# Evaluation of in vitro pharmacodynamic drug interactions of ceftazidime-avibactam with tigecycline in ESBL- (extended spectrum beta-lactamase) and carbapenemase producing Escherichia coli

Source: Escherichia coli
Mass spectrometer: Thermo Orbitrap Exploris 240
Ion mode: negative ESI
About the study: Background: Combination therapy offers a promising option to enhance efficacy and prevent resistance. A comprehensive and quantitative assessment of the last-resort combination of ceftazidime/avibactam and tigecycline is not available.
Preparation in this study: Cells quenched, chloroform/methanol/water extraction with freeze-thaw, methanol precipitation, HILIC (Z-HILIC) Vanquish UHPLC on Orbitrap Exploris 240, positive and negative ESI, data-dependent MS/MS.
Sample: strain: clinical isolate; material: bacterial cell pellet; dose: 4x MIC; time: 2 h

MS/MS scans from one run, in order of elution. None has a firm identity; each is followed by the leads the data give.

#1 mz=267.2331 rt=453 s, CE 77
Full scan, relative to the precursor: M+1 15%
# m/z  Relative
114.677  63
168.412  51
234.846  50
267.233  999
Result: Best ion formula, uncertain: C17H31O2-. A better scan would help confirm this.

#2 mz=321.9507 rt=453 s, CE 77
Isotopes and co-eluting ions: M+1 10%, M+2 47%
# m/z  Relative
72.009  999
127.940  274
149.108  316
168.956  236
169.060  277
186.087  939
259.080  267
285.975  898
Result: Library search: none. No formula scored well. Precursor loses HCl to 285.975.

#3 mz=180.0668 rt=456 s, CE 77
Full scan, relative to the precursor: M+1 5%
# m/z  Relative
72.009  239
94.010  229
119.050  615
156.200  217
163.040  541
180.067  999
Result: [M-H]- of C9H11NO3; a weak lead is Tyrosine, NC(Cc1ccc(O)cc1)C(=O)O or something close to it.
Chance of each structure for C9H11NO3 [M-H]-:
Tyrosine, NC(Cc1ccc(O)cc1)C(=O)O: 0.49
3-Hydroxyphenylalanine, NC(Cc1cccc(O)c1)C(=O)O: 0.14
o-Tyrosine, NC(Cc1ccccc1O)C(=O)O: 0.08
other: 0.29

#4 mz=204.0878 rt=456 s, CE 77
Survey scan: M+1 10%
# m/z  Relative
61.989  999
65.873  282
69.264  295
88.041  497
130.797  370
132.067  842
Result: The ion is C8H14NO5-.

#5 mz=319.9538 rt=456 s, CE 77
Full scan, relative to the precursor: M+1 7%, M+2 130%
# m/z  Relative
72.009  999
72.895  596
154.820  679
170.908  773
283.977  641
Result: Reads as inorganic or metal-containing ion.

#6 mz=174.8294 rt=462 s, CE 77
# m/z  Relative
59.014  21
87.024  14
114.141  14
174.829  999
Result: Reads as inorganic or metal-containing ion. A better scan would help confirm this.

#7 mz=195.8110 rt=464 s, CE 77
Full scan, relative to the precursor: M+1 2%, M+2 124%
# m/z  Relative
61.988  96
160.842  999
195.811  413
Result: Reads as inorganic or metal-containing ion. A better scan would help confirm this.

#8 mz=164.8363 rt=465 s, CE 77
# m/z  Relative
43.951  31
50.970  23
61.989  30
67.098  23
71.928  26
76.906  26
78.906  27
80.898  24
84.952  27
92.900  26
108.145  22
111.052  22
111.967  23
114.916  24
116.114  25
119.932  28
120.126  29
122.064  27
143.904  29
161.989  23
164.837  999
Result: Reads as inorganic or metal-containing ion.

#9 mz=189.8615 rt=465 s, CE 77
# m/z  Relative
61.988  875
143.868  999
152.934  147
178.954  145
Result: Reads as inorganic or metal-containing ion.

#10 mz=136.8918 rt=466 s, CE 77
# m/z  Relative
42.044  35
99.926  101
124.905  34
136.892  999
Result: Reads as inorganic or metal-containing ion. A better scan would help confirm this. The spectrum may be mixed.

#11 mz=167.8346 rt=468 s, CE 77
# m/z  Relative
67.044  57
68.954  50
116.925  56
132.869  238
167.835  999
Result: Reads as inorganic or metal-containing ion.

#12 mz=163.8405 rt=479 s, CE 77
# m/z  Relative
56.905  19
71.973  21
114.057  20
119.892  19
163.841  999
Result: Reads as inorganic or metal-containing ion.

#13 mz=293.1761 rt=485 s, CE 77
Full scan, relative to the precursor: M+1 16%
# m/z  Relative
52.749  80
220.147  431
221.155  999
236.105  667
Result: C17H25O4-; most likely C17H26O4 as [M-H]-. No structure assigned.
Chance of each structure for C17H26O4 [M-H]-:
CC(C)(C)C1=CC(O)(CCC(=O)O)C=C(C(C)(C)C)C1=O: 0.37
CCOC(=O)C1=CC(O)(C(C)(C)C)C(=O)C(C(C)(C)C)=C1: 0.04
(3,5-ditert-butyl-4-hydroxyphenyl) 3-hydroxypropanoate, CC(C)(C)c1cc(OC(=O)CCO)cc(C(C)(C)C)c1O: 0.04
other: 0.55

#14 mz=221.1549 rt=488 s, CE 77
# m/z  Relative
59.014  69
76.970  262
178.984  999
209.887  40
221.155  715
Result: Best ion formula, uncertain: C14H21O2-. Possibly formed in the source. Much of the strong signal is not assigned to this ion. The spectrum may be mixed.

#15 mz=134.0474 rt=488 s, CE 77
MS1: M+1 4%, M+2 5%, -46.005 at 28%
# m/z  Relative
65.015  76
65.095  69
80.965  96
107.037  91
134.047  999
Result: The ion is C5H4N5-. A better scan would help confirm this.

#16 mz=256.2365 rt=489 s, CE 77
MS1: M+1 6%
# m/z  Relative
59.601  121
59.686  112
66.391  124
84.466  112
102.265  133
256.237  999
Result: The ion is C16H31O2-. The selected precursor is its M+1 isotope peak.
